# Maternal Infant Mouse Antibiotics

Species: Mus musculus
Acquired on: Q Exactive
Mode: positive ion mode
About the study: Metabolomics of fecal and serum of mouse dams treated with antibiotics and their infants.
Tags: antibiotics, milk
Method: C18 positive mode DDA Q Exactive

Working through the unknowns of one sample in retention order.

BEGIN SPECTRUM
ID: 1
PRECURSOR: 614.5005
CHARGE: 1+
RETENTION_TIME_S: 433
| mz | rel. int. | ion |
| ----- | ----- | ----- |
| 57.0704 | 1000 | C4H9+ |
| 67.0546 | 289 | C5H7+ |
| 71.0859 | 721 | C5H11+ |
| 81.0702 | 601 | C6H9+ |
| 85.1013 | 417 | C6H13+ |
| 95.0857 | 893 | C7H11+ |
| 155.1432 | 393 | C10H19O+ |
| 383.3160 | 771 | C23H43O4+ |
| 411.3473 | 859 | C25H47O4+ |
| 412.3511 | 291 |  |
END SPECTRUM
Best ion formula, uncertain: C35H68NO7+.

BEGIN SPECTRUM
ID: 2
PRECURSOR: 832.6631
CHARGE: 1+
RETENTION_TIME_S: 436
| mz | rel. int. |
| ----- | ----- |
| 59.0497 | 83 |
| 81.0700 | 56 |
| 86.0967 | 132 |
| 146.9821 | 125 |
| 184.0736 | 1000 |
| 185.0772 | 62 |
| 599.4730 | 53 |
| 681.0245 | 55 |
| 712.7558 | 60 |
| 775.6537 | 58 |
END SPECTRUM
Small ions: 86.0967 C5H12N+, 81.0700 C6H9+, 59.0497 C3H7O+.

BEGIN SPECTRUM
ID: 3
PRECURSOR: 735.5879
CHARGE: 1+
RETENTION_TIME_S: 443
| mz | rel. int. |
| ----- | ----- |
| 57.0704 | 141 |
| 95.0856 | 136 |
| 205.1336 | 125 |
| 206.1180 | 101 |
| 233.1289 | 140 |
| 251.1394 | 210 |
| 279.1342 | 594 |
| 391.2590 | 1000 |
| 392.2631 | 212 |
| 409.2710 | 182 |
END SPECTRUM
Small ions: 95.0856 C7H11+, 57.0704 C4H9+. Ranked ion formulas (unconfirmed): C43H79N2O7+, score 0.21.

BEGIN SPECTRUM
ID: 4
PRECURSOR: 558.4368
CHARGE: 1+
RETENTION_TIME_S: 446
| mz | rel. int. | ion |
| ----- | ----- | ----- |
| 57.0704 | 847 | C4H9+ |
| 71.0859 | 337 | C5H11+ |
| 81.0701 | 625 | C6H9+ |
| 95.0857 | 391 | C7H11+ |
| 123.1169 | 638 | C9H15+ |
| 127.1118 | 431 | C8H15O+ |
| 133.1016 | 362 | C10H13+ |
| 355.2843 | 1000 | C21H39O4+ |
| 369.2640 | 908 | C21H37O5+ (loss of C10H23NO2) |
| 397.2953 | 768 | C23H41O5+ (loss of C8H19NO2) |
END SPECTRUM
Best ion formula, uncertain: C31H60NO7+.

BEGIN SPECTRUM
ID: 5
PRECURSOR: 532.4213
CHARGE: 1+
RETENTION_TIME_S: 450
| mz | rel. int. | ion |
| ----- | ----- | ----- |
| 57.0704 | 472 | C4H9+ |
| 71.0859 | 299 | C5H11+ |
| 81.0701 | 315 | C6H9+ |
| 95.0857 | 319 | C7H11+ |
| 97.0648 | 282 | C6H9O+ |
| 155.1434 | 291 | C10H19O+ |
| 229.1800 | 241 | C13H25O3+ |
| 325.2375 | 210 |  |
| 383.3159 | 1000 | C23H43O4+ (loss of C6H15NO3) |
| 384.3201 | 411 |  |
END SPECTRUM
Best ion formula, uncertain: C29H58NO7+. Confidence 0.78.

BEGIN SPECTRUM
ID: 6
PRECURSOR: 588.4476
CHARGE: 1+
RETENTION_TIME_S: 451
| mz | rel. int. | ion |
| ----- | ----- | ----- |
| 121.0649 | 71 | C8H9O+ |
| 139.0756 | 63 | C8H11O2+ |
| 149.0598 | 114 | C9H9O2+ |
| 167.0702 | 84 | C9H11O3+ |
| 177.0546 | 71 | C10H9O3+ |
| 185.0809 | 45 | C9H13O4+ |
| 195.0652 | 125 | C10H11O4+ |
| 213.0760 | 1000 | C10H13O5+ |
| 214.0788 | 91 |  |
| 269.1388 | 89 | C14H21O5+ |
END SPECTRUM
Likely formula C32H58O8 ([M+NH4]+, ion C32H62NO8+). Likely class: Carboxylic acids and derivatives. Confidence 0.87.
Chance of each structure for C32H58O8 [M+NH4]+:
- 0.27 tris(2-ethylhexyl) 2-acetyloxypropane-1,2,3-tricarboxylate, CCCCC(CC)COC(=O)CC(CC(=O)OCC(CC)CCCC)(OC(C)=O)C(=O)OCC(CC)CCCC
- 0.73 something else

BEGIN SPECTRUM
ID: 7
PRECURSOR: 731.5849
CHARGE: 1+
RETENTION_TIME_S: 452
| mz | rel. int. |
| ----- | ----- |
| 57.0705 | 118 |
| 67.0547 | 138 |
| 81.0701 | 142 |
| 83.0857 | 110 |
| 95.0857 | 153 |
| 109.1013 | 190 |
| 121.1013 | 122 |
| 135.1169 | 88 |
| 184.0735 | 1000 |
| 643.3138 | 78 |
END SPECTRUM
Small ions: 135.1169 C10H15+, 121.1013 C9H13+, 109.1013 C8H13+, 95.0857 C7H11+, 83.0857 C6H11+, 81.0701 C6H9+, 67.0547 C5H7+, 57.0705 C4H9+.

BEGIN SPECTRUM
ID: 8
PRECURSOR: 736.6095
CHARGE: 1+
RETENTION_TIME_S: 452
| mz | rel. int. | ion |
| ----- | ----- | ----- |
| 57.0704 | 320 | C4H9+ |
| 67.0546 | 688 | C5H7+ |
| 71.0859 | 296 | C5H11+ |
| 81.0701 | 575 | C6H9+ |
| 85.1014 | 172 | C6H13+ |
| 95.0856 | 569 | C7H11+ |
| 109.1014 | 1000 | C8H13+ |
| 123.1169 | 152 | C9H15+ |
| 155.1069 | 148 | C9H15O2+ |
| 439.3420 | 542 | C26H47O5+ |
END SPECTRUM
Likely formula C44H78O7 ([M+NH4]+, ion C44H82NO7+). Confidence 0.94.
Chance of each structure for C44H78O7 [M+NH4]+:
- 0.09 CCC=CCCCCOC(CCCCC(=O)OCC(CO)COC(=O)CCCCCCCC=CCC=CCCCCC)OCCCCC=CCC
- 0.08 CCCCCC=CCC=CCCCCCCCC(=O)OCC(CO)COC(=O)CCC(OCCC=CCCCCC)OCCC=CCCCCC
- 0.83 something else

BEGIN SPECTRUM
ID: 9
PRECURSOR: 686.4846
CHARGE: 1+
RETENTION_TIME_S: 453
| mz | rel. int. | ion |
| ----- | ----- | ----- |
| 159.0806 | 70 | C11H11O+ |
| 187.0756 | 141 | C12H11O2+ |
| 205.0861 | 239 | C12H13O3+ |
| 223.0967 | 79 | C12H15O4+ |
| 233.0810 | 223 | C13H13O4+ |
| 251.0917 | 584 | C13H15O5+ |
| 252.0952 | 95 |  |
| 269.1023 | 1000 | C13H17O6+ |
| 270.1057 | 162 |  |
| 325.1651 | 254 | C17H25O6+ |
END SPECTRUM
Likely formula C37H64O10 ([M+NH4]+, ion C37H68NO10+). Confidence 0.73.

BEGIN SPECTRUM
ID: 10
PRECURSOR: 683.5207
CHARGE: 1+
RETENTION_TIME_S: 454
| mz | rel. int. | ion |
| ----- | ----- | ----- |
| 57.0704 | 137 | C4H9+ |
| 71.0859 | 152 | C5H11+ |
| 149.0599 | 455 | C9H9O2+ |
| 216.1387 | 143 | C14H18NO+ |
| 221.0447 | 203 | C11H9O5+ |
| 239.0553 | 604 | C11H11O6+ |
| 244.1335 | 181 | C15H18NO2+ |
| 262.1440 | 185 | C15H20NO3+ |
| 308.1495 | 1000 | C16H22NO5+ |
| 309.1530 | 213 |  |
END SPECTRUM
Best ion formula, uncertain: C38H71N2O8+. Confidence 0.59.

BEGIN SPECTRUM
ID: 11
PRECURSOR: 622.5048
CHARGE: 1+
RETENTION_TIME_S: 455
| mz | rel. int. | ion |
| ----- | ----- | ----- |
| 57.0704 | 419 | C4H9+ |
| 67.0547 | 613 | C5H7+ |
| 71.0859 | 858 | C5H11+ |
| 81.0702 | 448 | C6H9+ |
| 95.0857 | 407 | C7H11+ |
| 99.0805 | 482 | C6H11O+ |
| 107.0857 | 368 | C8H11+ |
| 135.1170 | 586 | C10H15+ |
| 325.2377 | 1000 | C19H33O4+ |
| 327.2532 | 583 | C19H35O4+ |
END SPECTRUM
Best ion formula, uncertain: C35H69NNaO6+. Another ion of the same compound would help confirm this. Confidence 0.86.

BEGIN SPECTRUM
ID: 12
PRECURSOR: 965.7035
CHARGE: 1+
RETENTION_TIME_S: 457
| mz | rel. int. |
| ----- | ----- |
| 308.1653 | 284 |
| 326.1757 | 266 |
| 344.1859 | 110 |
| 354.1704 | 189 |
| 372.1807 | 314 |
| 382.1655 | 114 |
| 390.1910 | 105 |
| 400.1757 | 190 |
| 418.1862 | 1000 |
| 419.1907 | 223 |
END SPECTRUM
Best ion formula, uncertain: C61H98KO6+. Another ion of the same compound would help confirm this. Much of the strong signal is not assigned to this ion.

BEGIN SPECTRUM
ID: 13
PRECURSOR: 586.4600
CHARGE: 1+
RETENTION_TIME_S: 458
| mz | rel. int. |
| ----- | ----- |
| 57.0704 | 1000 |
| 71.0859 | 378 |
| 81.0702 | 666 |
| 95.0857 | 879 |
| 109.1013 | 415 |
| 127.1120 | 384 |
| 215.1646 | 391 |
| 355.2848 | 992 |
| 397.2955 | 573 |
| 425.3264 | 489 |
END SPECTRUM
Small ions: 127.1120 C8H15O+, 109.1013 C8H13+, 95.0857 C7H11+, 81.0702 C6H9+, 71.0859 C5H11+, 57.0704 C4H9+. Ranked ion formulas (unconfirmed): C33H65NO5P+, score 0.32.

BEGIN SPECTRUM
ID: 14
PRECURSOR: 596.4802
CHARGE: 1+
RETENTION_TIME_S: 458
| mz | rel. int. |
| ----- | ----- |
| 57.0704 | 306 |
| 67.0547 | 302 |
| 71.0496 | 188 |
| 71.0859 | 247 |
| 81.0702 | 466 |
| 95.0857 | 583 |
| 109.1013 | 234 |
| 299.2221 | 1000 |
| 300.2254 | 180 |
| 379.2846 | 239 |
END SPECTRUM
Small ions: 109.1013 C8H13+, 95.0857 C7H11+, 81.0702 C6H9+, 71.0859 C5H11+, 71.0496 C4H7O+, 67.0547 C5H7+, 57.0704 C4H9+. Ranked ion formulas (unconfirmed): C35H67NO4P+, score 0.16.

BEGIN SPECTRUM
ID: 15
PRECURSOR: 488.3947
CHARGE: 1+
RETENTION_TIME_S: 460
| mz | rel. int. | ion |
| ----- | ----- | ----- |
| 57.0704 | 697 | C4H9+ |
| 71.0859 | 515 | C5H11+ |
| 81.0702 | 233 | C6H9+ |
| 95.0857 | 333 | C7H11+ |
| 127.1120 | 274 | C8H15O+ |
| 155.1434 | 268 | C10H19O+ |
| 299.2221 | 1000 | C17H31O4+ (loss of C10H23NO2) |
| 300.2250 | 232 |  |
| 327.2534 | 703 | C19H35O4+ (loss of C8H19NO2) |
| 355.2850 | 448 | C21H39O4+ (loss of C6H15NO2) |
END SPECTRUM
Best ion formula, uncertain: C27H54NO6+.

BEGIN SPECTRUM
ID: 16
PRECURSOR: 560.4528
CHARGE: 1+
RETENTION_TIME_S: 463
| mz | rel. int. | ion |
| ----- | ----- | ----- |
| 57.0704 | 711 | C4H9+ |
| 71.0859 | 487 | C5H11+ |
| 81.0701 | 454 | C6H9+ |
| 85.1014 | 341 | C6H13+ |
| 95.0856 | 575 | C7H11+ |
| 155.1432 | 431 | C10H19O+ |
| 229.1801 | 322 | C13H25O3+ |
| 355.2847 | 495 | C21H39O4+ |
| 383.3161 | 1000 | C23H43O4+ (loss of C8H19NO3) |
| 384.3196 | 271 |  |
END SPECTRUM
Best ion formula, uncertain: C31H62NO7+.

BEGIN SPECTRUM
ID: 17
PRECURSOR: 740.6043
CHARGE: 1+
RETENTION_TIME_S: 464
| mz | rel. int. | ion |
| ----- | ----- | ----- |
| 57.0704 | 355 | C4H9+ |
| 67.0546 | 219 | C5H7+ |
| 71.0859 | 415 | C5H11+ |
| 81.0701 | 380 | C6H9+ |
| 95.0857 | 469 | C7H11+ |
| 109.1013 | 221 | C8H13+ |
| 149.0599 | 1000 | C9H9O2+ |
| 221.0448 | 523 | C11H9O5+ |
| 239.0552 | 978 | C11H11O6+ |
| 257.0660 | 295 | C11H13O7+ |
END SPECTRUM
Best ion formula, uncertain: C43H82NO8+. Confidence 0.53.

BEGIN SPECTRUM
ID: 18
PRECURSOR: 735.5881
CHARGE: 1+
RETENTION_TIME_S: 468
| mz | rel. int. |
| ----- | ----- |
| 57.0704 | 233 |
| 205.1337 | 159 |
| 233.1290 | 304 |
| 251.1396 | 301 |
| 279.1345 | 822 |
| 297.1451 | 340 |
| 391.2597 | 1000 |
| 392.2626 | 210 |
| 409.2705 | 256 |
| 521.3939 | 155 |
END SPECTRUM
Small ions: 57.0704 C4H9+. Ranked ion formulas (unconfirmed): C43H79N2O7+, score 0.49.

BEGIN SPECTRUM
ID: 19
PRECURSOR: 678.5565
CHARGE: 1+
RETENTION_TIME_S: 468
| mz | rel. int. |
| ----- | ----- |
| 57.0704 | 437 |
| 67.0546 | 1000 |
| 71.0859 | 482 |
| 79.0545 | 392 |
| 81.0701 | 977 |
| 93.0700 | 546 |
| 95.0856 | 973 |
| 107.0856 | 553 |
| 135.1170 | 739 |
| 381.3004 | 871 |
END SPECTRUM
Small ions: 135.1170 C10H15+, 107.0856 C8H11+, 95.0856 C7H11+, 93.0700 C7H9+, 81.0701 C6H9+, 79.0545 C6H7+, 71.0859 C5H11+, 67.0546 C5H7+, 57.0704 C4H9+.

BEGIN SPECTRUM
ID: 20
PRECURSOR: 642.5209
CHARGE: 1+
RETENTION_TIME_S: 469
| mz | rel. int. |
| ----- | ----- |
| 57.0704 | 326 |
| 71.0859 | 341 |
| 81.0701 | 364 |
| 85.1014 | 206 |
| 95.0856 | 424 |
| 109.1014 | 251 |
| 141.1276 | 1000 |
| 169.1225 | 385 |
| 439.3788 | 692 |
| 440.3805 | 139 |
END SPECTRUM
Small ions: 169.1225 C10H17O2+, 141.1276 C9H17O+, 109.1014 C8H13+, 95.0856 C7H11+, 85.1014 C6H13+, 81.0701 C6H9+, 71.0859 C5H11+, 57.0704 C4H9+. Ranked ion formulas (unconfirmed): C39H68N3O4+, score 0.10.

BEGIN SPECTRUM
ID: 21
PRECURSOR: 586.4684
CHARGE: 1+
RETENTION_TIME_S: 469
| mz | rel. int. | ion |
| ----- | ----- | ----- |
| 57.0704 | 299 | C4H9+ |
| 71.0859 | 296 | C5H11+ |
| 81.0701 | 278 | C6H9+ |
| 85.1013 | 167 | C6H13+ |
| 95.0856 | 299 | C7H11+ |
| 141.1275 | 829 | C9H17O+ |
| 155.1432 | 214 | C10H19O+ |
| 169.1224 | 406 | C10H17O2+ |
| 383.3159 | 1000 | C23H43O4+ |
| 384.3193 | 240 |  |
END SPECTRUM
Best ion formula, uncertain: C33H64NO7+.

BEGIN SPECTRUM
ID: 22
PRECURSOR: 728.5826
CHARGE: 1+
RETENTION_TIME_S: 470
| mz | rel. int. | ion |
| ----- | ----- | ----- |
| 57.0704 | 823 | C4H9+ |
| 67.0546 | 457 | C5H7+ |
| 71.0859 | 729 | C5H11+ |
| 81.0701 | 752 | C6H9+ |
| 85.1014 | 439 | C6H13+ |
| 95.0856 | 1000 | C7H11+ |
| 109.1013 | 225 | C8H13+ |
| 155.1432 | 411 | C10H19O+ |
| 235.0966 | 260 | C13H15O4+ |
| 383.3159 | 898 | C23H43O4+ |
END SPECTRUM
Best ion formula, uncertain: C43H79NNaO6+. Another ion of the same compound would help confirm this. Confidence 0.85.

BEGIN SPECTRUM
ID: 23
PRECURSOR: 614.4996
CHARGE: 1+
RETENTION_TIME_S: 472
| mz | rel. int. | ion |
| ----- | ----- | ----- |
| 57.0704 | 820 | C4H9+ |
| 71.0859 | 432 | C5H11+ |
| 81.0701 | 653 | C6H9+ |
| 83.0857 | 293 | C6H11+ |
| 95.0856 | 922 | C7H11+ |
| 109.1013 | 470 | C8H13+ |
| 127.1119 | 368 | C8H15O+ |
| 355.2845 | 1000 | C21H39O4+ |
| 425.3263 | 527 | C25H45O5+ (loss of C10H23NO2) |
| 453.3578 | 357 | C27H49O5+ (loss of C8H19NO2) |
END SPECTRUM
Best ion formula, uncertain: C35H68NO7+.

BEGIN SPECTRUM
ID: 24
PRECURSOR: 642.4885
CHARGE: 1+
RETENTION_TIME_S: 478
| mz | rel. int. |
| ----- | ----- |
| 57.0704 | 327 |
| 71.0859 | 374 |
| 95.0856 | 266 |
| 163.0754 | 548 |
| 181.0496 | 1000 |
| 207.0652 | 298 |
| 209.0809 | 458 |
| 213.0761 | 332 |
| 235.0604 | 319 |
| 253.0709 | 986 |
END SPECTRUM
Small ions: 95.0856 C7H11+, 71.0859 C5H11+, 57.0704 C4H9+.

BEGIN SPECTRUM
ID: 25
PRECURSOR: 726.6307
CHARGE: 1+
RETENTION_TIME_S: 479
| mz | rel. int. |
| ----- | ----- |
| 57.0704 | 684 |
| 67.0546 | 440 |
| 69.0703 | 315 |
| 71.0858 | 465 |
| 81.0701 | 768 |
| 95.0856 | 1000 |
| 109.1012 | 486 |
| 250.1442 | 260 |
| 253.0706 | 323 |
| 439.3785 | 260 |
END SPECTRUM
Small ions: 109.1012 C8H13+, 95.0856 C7H11+, 81.0701 C6H9+, 71.0858 C5H11+, 69.0703 C5H9+, 67.0546 C5H7+, 57.0704 C4H9+.

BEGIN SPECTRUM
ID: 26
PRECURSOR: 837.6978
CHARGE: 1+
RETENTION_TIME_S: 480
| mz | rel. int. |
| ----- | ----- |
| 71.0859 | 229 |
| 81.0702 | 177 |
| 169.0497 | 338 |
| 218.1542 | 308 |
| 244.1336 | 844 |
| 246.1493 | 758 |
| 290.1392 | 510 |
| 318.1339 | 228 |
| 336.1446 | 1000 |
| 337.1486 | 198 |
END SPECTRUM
Small ions: 169.0497 C8H9O4+, 81.0702 C6H9+, 71.0859 C5H11+.

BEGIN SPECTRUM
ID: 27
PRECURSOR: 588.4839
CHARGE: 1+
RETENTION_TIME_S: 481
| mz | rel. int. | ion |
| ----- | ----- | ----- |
| 57.0704 | 510 | C4H9+ |
| 71.0859 | 381 | C5H11+ |
| 81.0701 | 364 | C6H9+ |
| 85.1014 | 223 | C6H13+ |
| 95.0856 | 468 | C7H11+ |
| 155.1432 | 316 | C10H19O+ |
| 229.1801 | 293 | C13H25O3+ |
| 355.2847 | 164 | C21H39O4+ |
| 383.3159 | 1000 | C23H43O4+ |
| 384.3193 | 269 |  |
END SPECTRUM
Best ion formula, uncertain: C33H66NO7+.

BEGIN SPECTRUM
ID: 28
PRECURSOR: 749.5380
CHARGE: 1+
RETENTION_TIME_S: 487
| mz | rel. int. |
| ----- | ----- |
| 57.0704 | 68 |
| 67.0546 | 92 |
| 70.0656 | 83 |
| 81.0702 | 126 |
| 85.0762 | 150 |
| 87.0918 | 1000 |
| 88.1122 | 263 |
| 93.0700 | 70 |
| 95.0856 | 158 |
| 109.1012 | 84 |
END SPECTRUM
Small ions: 109.1012 C8H13+, 95.0856 C7H11+, 93.0700 C7H9+, 88.1122 C5H14N+, 87.0918 C4H11N2+, 85.0762 C4H9N2+, 81.0702 C6H9+, 70.0656 C4H8N+, 67.0546 C5H7+, 57.0704 C4H9+.

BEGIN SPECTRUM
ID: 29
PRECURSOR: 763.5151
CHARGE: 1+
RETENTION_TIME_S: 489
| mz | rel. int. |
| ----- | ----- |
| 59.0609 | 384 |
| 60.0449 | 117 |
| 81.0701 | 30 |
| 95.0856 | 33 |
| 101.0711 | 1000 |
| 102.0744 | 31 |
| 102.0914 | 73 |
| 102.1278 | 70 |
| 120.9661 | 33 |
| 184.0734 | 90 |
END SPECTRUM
Small ions: 102.1278 C6H16N+, 102.0914 C5H12NO+, 101.0711 C4H9N2O+, 60.0449 C2H6NO+, 59.0609 C2H7N2+.

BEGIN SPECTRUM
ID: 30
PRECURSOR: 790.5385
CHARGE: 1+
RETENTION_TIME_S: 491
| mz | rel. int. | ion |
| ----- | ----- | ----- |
| 67.0547 | 96 | C5H7+ |
| 79.0546 | 103 | C6H7+ |
| 81.0702 | 100 | C6H9+ |
| 86.0966 | 136 | C5H12N+ |
| 91.0544 | 96 | C7H7+ |
| 95.0857 | 99 | C7H11+ |
| 120.9663 | 145 |  |
| 164.0085 | 81 | C2H8NNaO4P+ |
| 184.0736 | 1000 |  |
| 185.0771 | 130 |  |
END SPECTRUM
Best ion formula, uncertain: C43H78NNaO8P+. Confidence 0.58.

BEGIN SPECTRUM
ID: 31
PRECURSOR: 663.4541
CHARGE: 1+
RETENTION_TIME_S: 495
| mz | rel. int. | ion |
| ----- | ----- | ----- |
| 57.0704 | 935 | C4H9+ from *C(C)(C)C |
| 184.0733 | 185 |  |
| 327.0782 | 666 | C18H16O4P+ |
| 383.1412 | 606 | C22H24O4P+ |
| 384.1455 | 151 |  |
| 439.2038 | 855 | C26H32O4P+ |
| 440.2067 | 212 |  |
| 495.2659 | 1000 | C30H40O4P+ (loss of C12H24) |
| 496.2691 | 375 |  |
| 551.3287 | 355 | C34H48O4P+ (loss of C8H16) |
END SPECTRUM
Likely Tris(2,4-di-tert-butylphenyl)phosphate, CC(C)(C)c1ccc(OP(=O)(Oc2ccc(C(C)(C)C)cc2C(C)(C)C)Oc2ccc(C(C)(C)C)cc2C(C)(C)C)c(C(C)(C)C)c1 (C42H63O4P, [M+H]+). Likely class: Organic phosphoric acids and derivatives. Confidence 0.82.
Chance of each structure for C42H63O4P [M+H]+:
- 0.82 Tris(2,4-di-tert-butylphenyl)phosphate, CC(C)(C)c1ccc(OP(=O)(Oc2ccc(C(C)(C)C)cc2C(C)(C)C)Oc2ccc(C(C)(C)C)cc2C(C)(C)C)c(C(C)(C)C)c1
- 0.18 something else
